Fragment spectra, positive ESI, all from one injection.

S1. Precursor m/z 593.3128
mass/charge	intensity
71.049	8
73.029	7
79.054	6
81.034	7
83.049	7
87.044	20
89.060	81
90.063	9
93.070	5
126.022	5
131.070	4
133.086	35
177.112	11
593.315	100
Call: [M+Na]+ of C26H50O13; best candidate, uncertain: C=C(C)C(=O)OCCOCCOCCOCCOCCOCCOCCOCCOCCOCCOCCO. Another ion of the same compound would help confirm this. (p = 0.62). RT = 3.5 min.
Peaks:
593.315 C26H50NaO13+ precursor
177.112 C8H17O4+
131.070 C6H11O3+
93.070 C7H9+
89.060 C4H9O2+
87.044 C4H7O2+
83.049 C5H7O+
81.034 C5H5O+
79.054 C6H7+
73.029 C3H5O2+
71.049 C4H7O+

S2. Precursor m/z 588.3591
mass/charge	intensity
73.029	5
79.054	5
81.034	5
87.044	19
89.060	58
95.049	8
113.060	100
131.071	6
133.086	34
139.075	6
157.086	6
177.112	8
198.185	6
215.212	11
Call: [M+NH4]+ of C26H50O13; best candidate, uncertain: C=C(C)C(=O)OCCOCCOCCOCCOCCOCCOCCOCCOCCOCCOCCO. (p = 0.65). RT = 3.5 min.
Possible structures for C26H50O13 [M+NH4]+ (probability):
C=C(C)C(=O)OCCOCCOCCOCCOCCOCCOCCOCCOCCOCCOCCO, p=0.65
none of these, p=0.35
Peaks:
198.185 C12H24NO+
177.112 C8H17O4+
157.086 C8H13O3+
139.075 C8H11O2+
131.071 C6H11O3+
113.060 C6H9O2+
95.049 C6H7O+
89.060 C4H9O2+
87.044 C4H7O2+
81.034 C5H5O+
79.054 C6H7+
73.029 C3H5O2+

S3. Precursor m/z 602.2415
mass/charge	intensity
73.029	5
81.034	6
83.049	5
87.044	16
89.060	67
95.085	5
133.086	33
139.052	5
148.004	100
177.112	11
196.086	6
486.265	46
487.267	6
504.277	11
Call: Likely Taurochenodeoxycholic acid 3-sulfate, CC(CCC(=O)NCCS(=O)(=O)O)C1CCC2C3C(O)CC4CC(OS(=O)(=O)O)CCC4(C)C3CCC12C or a close isomer (C26H45NO9S2, [M+Na]+). Class: Steroids and steroid derivatives. (p = 0.79). RT = 3.9 min.
Possible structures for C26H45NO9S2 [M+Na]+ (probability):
Taurochenodeoxycholic acid 3-sulfate, CC(CCC(=O)NCCS(=O)(=O)O)C1CCC2C3C(O)CC4CC(OS(=O)(=O)O)CCC4(C)C3CCC12C, p=0.09
Taurochenodeoxycholic acid 7-sulfate, CC(CCC(=O)NCCS(=O)(=O)O)C1CCC2C3C(OS(=O)(=O)O)CC4CC(O)CCC4(C)C3CCC12C, p=0.07
none of these, p=0.84
Peaks:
504.277 C26H43NNaO5S+ loss of H2O4S
486.265 C25H42O7S+•
177.112 C8H17O4+
95.085 C7H11+
89.060 C4H9O2+
87.044 C4H7O2+
83.049 C5H7O+
81.034 C5H5O+
73.029 C3H5O2+

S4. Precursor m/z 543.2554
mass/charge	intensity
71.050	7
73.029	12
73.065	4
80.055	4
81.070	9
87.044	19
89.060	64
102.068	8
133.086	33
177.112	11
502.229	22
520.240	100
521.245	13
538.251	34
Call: Fragments with one fitting formula: 89.060 C4H9O2+, 87.044 C4H7O2+, 81.070 C6H9+, 73.029 C3H5O2+, 71.050 C4H7O+. Often a marker: 89.060 (polyethylene glycol unit); isomers are possible. RT = 4.0 min

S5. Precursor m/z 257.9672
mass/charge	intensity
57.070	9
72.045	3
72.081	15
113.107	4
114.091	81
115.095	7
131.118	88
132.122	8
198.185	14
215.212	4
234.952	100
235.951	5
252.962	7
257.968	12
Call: Fragments with one fitting formula: 57.070 C4H9+. RT = 4.1 min

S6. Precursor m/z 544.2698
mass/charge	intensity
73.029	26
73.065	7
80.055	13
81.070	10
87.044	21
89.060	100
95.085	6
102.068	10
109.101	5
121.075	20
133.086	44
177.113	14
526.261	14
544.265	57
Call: Neutral losses: H2O to 526.261. Fragments with one fitting formula: 109.101 C8H13+, 95.085 C7H11+, 89.060 C4H9O2+, 87.044 C4H7O2+, 81.070 C6H9+, 73.065 C4H9O+, 73.029 C3H5O2+. Often a marker: 89.060 (polyethylene glycol unit); isomers are possible. RT = 4.5 min

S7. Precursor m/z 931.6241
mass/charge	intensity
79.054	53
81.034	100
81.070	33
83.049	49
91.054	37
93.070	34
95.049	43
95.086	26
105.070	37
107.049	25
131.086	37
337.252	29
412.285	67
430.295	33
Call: Tentative composition C52H87N2O12+. (p = 0.89). RT = 4.5 min.
Possible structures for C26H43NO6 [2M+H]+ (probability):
glycocholic acid, CC(CCC(=O)NCC(=O)O)C1CCC2C3C(O)CC4CC(O)CCC4(C)C3CC(O)C12C, p=0.08
glycohyocholic acid, CC(CCC(=O)NCC(=O)O)C1CCC2C3C(O)C(O)C4CC(O)CCC4(C)C3CCC12C, p=0.05
none of these, p=0.87
Peaks:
430.295 C26H40NO4+
412.285 C26H38NO3+
337.252 C24H33O+
131.086 C10H11+
107.049 C7H7O+
105.070 C8H9+
95.086 C7H11+
95.049 C6H7O+
93.070 C7H9+
91.054 C7H7+
83.049 C5H7O+
81.070 C6H9+
81.034 C5H5O+
79.054 C6H7+

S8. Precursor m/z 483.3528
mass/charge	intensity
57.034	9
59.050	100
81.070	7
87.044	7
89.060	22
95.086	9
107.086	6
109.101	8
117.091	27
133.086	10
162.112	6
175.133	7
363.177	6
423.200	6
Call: Likely PPG (8), CC(O)COC(C)COC(C)COC(C)COC(C)COC(C)COC(C)COC(C)CO or a close isomer (C24H50O9, [M+H]+). Class: Organooxygen compounds. (p = 0.71). RT = 4.6 min.
Possible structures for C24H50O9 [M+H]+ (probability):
PPG (8), CC(O)COC(C)COC(C)COC(C)COC(C)COC(C)COC(C)COC(C)CO, p=0.43
CC(O)COC(C)COC(C)COC(C)COCC(C)OCC(C)OCC(C)OCC(C)O, p=0.05
OCCCOCCCOCCCOCCCOCCCOCCCOCCCOCCCO, p=0.04
CC(O)COCC(C)OC(C)(C)OC(C)COCC(C)OC(C)(C)OC(C)COCC(C)O, p=0.03
none of these, p=0.45
Peaks:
175.133 C9H19O3+
117.091 C6H13O2+
109.101 C8H13+
107.086 C8H11+
95.086 C7H11+
89.060 C4H9O2+
87.044 C4H7O2+
81.070 C6H9+
59.050 C3H7O+
57.034 C3H5O+

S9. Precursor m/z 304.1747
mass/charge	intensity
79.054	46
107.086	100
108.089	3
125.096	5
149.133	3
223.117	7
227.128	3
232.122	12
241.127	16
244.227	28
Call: Ion C14H26NO6+, likely [M+NH4]+ of C14H22O6; structure open. (p = 0.84). RT = 4.6 min.
Peaks:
223.117 C9H19O6+ loss of C5H7N
125.096 C8H13O+
107.086 C8H11+
79.054 C6H7+

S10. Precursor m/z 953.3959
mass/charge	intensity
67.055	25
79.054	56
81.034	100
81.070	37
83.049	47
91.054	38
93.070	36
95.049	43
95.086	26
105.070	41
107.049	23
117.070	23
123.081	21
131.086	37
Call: Tentative composition C44H66NaO21+. Another ion of the same compound would help confirm this. (p = 0.59). RT = 4.7 min.
Peaks:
131.086 C10H11+
123.081 C8H11O+
117.070 C9H9+
107.049 C7H7O+
105.070 C8H9+
95.086 C7H11+
95.049 C6H7O+
93.070 C7H9+
91.054 C7H7+
83.049 C5H7O+
81.070 C6H9+
81.034 C5H5O+
79.054 C6H7+
67.055 C5H7+

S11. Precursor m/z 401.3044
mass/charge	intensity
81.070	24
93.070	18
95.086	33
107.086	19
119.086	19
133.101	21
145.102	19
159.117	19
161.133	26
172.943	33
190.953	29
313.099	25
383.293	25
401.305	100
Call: Composition C26H41O3+; not identified further. (p = 1.00). RT = 4.8 min.
Peaks:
401.305 C26H41O3+ precursor
383.293 C26H39O2+ loss of H2O
161.133 C12H17+
159.117 C12H15+
145.102 C11H13+
119.086 C9H11+
107.086 C8H11+
95.086 C7H11+
93.070 C7H9+
81.070 C6H9+

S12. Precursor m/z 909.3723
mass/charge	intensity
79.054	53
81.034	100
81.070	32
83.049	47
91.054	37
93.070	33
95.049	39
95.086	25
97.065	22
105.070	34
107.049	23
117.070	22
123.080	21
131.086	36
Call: Ion C42H62NaO20+, likely [M+Na]+ of C42H62O20; structure open. Another ion of the same compound would help confirm this. (p = 0.76). RT = 4.8 min.
Peaks:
131.086 C10H11+
123.080 C8H11O+
117.070 C9H9+
107.049 C7H7O+
105.070 C8H9+
97.065 C6H9O+
95.086 C7H11+
95.049 C6H7O+
93.070 C7H9+
91.054 C7H7+
83.049 C5H7O+
81.070 C6H9+
81.034 C5H5O+
79.054 C6H7+

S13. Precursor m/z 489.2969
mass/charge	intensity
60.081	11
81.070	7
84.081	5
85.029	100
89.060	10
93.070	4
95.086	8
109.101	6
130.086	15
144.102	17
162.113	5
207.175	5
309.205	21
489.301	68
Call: Formula candidates: C27H41N2O6+ (score 0.17, explains 100%). Fragments with one fitting formula: 144.102 C7H14NO2+, 130.086 C6H12NO2+, 109.101 C8H13+, 95.086 C7H11+, 89.060 C4H9O2+, 85.029 C4H5O2+, 81.070 C6H9+, 60.081 C3H10N+. Often a marker: 85.029 (the acylcarnitine marker); isomers are possible. RT = 4.9 min

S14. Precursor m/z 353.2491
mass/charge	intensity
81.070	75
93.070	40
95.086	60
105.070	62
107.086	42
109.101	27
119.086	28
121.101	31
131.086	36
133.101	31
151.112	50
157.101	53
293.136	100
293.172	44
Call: Tentative composition C24H33O2+. A better scan would help confirm this. (p = 0.86). RT = 4.9 min.
Peaks:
157.101 C12H13+
151.112 C10H15O+
131.086 C10H11+
121.101 C9H13+
119.086 C9H11+
109.101 C8H13+
107.086 C8H11+
105.070 C8H9+
95.086 C7H11+
93.070 C7H9+
81.070 C6H9+

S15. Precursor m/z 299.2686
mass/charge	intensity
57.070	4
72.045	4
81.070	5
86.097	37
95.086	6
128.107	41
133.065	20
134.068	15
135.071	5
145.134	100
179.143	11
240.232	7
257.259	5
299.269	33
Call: Ion C17H35N2O2+, likely [M+H]+ of C17H34N2O2; structure open. (p = 0.86). RT = 5.2 min.
Possible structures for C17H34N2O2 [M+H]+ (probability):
CCCCCCCCCC(=O)NCCCCCNC(C)=O (in silico), p=0.17
none of these, p=0.83
Peaks:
299.269 C17H35N2O2+ precursor
257.259 C15H33N2O+ loss of C2H2O
240.232 C15H30NO+ loss of C2H5NO
145.134 C7H17N2O+
133.065 C9H9O+
128.107 C7H14NO+
95.086 C7H11+
86.097 C5H12N+
81.070 C6H9+

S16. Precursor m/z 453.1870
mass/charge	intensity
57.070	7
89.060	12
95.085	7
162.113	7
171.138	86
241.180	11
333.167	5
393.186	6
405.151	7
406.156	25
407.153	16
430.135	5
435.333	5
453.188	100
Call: Tentative composition C24H30NaO7+. Another ion of the same compound would help confirm this. (p = 0.54). RT = 5.3 min.
Peaks:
453.188 C24H30NaO7+ precursor
333.167 C17H26NaO5+
241.180 C14H25O3+
171.138 C10H19O2+
95.085 C7H11+
57.070 C4H9+

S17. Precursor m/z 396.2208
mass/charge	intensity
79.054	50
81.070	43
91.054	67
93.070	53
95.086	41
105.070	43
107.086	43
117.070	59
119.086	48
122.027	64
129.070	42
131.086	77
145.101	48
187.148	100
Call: Ion C21H34NO4S+, likely [M+H]+ of C21H33NO4S; structure open. A better scan would help confirm this. (p = 0.79). RT = 5.4 min.
Peaks:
187.148 C14H19+
145.101 C11H13+
131.086 C10H11+
129.070 C10H9+
122.027 C3H8NO2S+
119.086 C9H11+
117.070 C9H9+
107.086 C8H11+
105.070 C8H9+
95.086 C7H11+
93.070 C7H9+
91.054 C7H7+
81.070 C6H9+
79.054 C6H7+

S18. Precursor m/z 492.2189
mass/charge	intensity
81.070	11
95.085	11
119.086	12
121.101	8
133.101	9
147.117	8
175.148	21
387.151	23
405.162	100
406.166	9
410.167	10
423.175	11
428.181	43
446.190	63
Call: Fragments with one fitting formula: 147.117 C11H15+, 121.101 C9H13+, 119.086 C9H11+, 95.085 C7H11+, 81.070 C6H9+. RT = 5.5 min

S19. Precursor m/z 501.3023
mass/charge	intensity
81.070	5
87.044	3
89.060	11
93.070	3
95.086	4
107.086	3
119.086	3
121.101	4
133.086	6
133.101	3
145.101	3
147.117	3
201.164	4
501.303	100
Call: Formula candidates: C24H46NaO9+ (score 0.18, explains 100%). Fragments with one fitting formula: 147.117 C11H15+, 145.101 C11H13+, 121.101 C9H13+, 119.086 C9H11+, 107.086 C8H11+, 95.086 C7H11+, 93.070 C7H9+, 89.060 C4H9O2+, 87.044 C4H7O2+, 81.070 C6H9+. Often a marker: 89.060 (polyethylene glycol unit); isomers are possible. RT = 5.6 min

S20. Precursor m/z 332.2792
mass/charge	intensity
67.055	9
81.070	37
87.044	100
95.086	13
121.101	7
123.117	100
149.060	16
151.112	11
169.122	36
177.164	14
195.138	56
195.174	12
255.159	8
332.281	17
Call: Tentative composition C18H38NO4+. This spectrum alone may not be enough to confirm it. (p = 0.55). RT = 5.8 min.
Peaks:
332.281 C18H38NO4+ precursor
177.164 C13H21+
169.122 C10H17O2+
151.112 C10H15O+
123.117 C9H15+
121.101 C9H13+
95.086 C7H11+
87.044 C4H7O2+
81.070 C6H9+
67.055 C5H7+

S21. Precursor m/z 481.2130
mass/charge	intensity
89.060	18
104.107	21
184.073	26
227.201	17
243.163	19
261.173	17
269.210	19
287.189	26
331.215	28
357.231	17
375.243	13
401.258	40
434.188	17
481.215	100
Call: Fragments with one fitting formula: 104.107 C5H14NO+, 89.060 C4H9O2+. Often a marker: 104.107 (choline), 89.060 (polyethylene glycol unit); isomers are possible. RT = 5.9 min

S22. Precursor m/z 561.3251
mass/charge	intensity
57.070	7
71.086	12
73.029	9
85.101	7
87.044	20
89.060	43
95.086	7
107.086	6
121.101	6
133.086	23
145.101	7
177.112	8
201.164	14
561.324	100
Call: Ion C26H50NaO11+, likely [M+Na]+ of C26H50O11; structure open. (p = 0.83). RT = 6.0 min.
Possible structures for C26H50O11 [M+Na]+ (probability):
CCCCCCCCCC(=O)OCCOCCOCCOCCOCCOCCOCCOCC(=O)O, p=0.49
none of these, p=0.51
Peaks:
561.324 C26H50NaO11+ precursor
201.164 C15H21+
177.112 C8H17O4+
145.101 C11H13+
121.101 C9H13+
107.086 C8H11+
95.086 C7H11+
89.060 C4H9O2+
87.044 C4H7O2+
85.101 C6H13+
73.029 C3H5O2+
71.086 C5H11+
57.070 C4H9+

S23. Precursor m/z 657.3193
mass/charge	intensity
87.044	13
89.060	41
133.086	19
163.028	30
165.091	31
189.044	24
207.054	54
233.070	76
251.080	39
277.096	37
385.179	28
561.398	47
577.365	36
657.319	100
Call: Fragments with one fitting formula: 89.060 C4H9O2+, 87.044 C4H7O2+. Often a marker: 89.060 (polyethylene glycol unit); isomers are possible. RT = 6.1 min

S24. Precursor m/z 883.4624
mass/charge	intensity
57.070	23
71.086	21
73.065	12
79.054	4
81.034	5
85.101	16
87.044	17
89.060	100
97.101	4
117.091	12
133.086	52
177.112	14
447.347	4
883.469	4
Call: Fragments with one fitting formula: 117.091 C6H13O2+, 89.060 C4H9O2+, 87.044 C4H7O2+, 85.101 C6H13+, 73.065 C4H9O+, 71.086 C5H11+, 57.070 C4H9+. Often a marker: 89.060 (polyethylene glycol unit); isomers are possible. RT = 6.2 min

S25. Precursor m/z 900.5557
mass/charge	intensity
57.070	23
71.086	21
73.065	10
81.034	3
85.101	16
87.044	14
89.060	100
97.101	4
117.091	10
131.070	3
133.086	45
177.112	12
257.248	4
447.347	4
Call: Ion C40H86NO18S+, likely [M+NH4]+ of C40H82O18S; structure open. (p = 0.71). RT = 6.2 min.
Possible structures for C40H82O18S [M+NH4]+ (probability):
CCCCCCCCCCCCOCCOCCOCCOCCOCCOCCOCCOCCOCCOCCOCCOCCOCCOCCOS(=O)(=O)O, p=0.53
none of these, p=0.47
Peaks:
177.112 C8H17O4+
117.091 C6H13O2+
89.060 C4H9O2+
87.044 C4H7O2+
85.101 C6H13+
73.065 C4H9O+
71.086 C5H11+
57.070 C4H9+

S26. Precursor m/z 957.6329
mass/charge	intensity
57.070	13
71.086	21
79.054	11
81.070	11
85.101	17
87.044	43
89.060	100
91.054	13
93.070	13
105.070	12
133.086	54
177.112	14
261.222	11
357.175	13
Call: Tentative composition C48H93O18+. Another ion of the same compound would help confirm this. (p = 0.78). RT = 6.8 min.
Peaks:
357.175 C14H29O10+
261.222 C18H29O+
177.112 C8H17O4+
105.070 C8H9+
93.070 C7H9+
91.054 C7H7+
89.060 C4H9O2+
87.044 C4H7O2+
85.101 C6H13+
81.070 C6H9+
79.054 C6H7+
71.086 C5H11+
57.070 C4H9+

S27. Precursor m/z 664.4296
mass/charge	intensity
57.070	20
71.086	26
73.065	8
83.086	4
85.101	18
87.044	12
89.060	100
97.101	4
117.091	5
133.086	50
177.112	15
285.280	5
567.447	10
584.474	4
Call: Ion C30H66NO12S+, likely [M+NH4]+ of C30H62O12S; structure open. (p = 0.82). RT = 7.0 min.
Possible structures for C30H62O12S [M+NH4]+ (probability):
CCCCCCCCCCCCCCOCCOCCOCCOCCOCCOCCOCCOCCOS(=O)(=O)O, p=0.44
none of these, p=0.56
Peaks:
567.447 C30H63O9+ loss of H3NO3S
285.280 C18H37O2+
177.112 C8H17O4+
117.091 C6H13O2+
97.101 C7H13+
89.060 C4H9O2+
87.044 C4H7O2+
85.101 C6H13+
83.086 C6H11+
73.065 C4H9O+
71.086 C5H11+
57.070 C4H9+

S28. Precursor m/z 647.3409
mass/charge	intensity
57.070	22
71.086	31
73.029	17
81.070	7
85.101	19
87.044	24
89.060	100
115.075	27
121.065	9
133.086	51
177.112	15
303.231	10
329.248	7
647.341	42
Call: Formula candidates: C35H51O11+ (score 0.37, explains 97%). Fragments with one fitting formula: 121.065 C8H9O+, 115.075 C6H11O2+, 89.060 C4H9O2+, 87.044 C4H7O2+, 85.101 C6H13+, 81.070 C6H9+, 73.029 C3H5O2+, 71.086 C5H11+, 57.070 C4H9+. Often a marker: 89.060 (polyethylene glycol unit); isomers are possible. RT = 7.0 min

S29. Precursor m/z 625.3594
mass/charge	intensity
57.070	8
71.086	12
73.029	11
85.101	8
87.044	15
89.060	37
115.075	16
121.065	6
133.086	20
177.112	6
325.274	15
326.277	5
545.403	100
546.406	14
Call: Tentatively CCCCCCCCCCCCCCOCCOCCOCCOCCOCCOCCOCCOS(=O)(=O)O or a related isomer (C28H58O11S, [M+Na]+). Class: Organic sulfuric acids and derivatives. Another ion of the same compound would help confirm this. (p = 0.67). RT = 7.0 min.
Peaks:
545.403 C28H58NaO8+ loss of SO3
325.274 C20H37O3+
177.112 C8H17O4+
121.065 C8H9O+
115.075 C6H11O2+
89.060 C4H9O2+
87.044 C4H7O2+
85.101 C6H13+
73.029 C3H5O2+
71.086 C5H11+
57.070 C4H9+

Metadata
Organism: Homo sapiens
MS platform: Q Exactive
Study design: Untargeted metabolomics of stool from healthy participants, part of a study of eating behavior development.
Method: C18 RP-UHPLC, Q Exactive, positive mode
Material: stool
Extract: ethanol-water (9:1)
Clinical group: healthy
Data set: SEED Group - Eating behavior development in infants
